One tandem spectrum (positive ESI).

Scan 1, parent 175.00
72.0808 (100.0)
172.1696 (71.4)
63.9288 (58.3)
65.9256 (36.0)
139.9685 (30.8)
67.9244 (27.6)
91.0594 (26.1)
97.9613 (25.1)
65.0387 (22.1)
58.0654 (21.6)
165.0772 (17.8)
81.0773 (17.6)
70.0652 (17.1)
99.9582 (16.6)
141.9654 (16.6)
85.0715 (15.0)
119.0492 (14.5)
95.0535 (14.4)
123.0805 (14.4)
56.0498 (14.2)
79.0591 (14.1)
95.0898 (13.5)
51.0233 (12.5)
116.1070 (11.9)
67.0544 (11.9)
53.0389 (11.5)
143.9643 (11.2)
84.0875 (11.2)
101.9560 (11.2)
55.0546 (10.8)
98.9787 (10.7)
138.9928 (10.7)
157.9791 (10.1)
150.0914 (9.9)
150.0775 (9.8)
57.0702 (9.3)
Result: Reads as inorganic or metal-containing ion. A better scan would help confirm this. Retention 429 s.

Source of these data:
Species named by the depositors: Air samples (PM2.5)
Acquired on: Q Exactive HF-X
Sample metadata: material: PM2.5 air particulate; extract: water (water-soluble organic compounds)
Study: MCOH LC-Orbitrap HRMS ESI+ WSOC Dataset
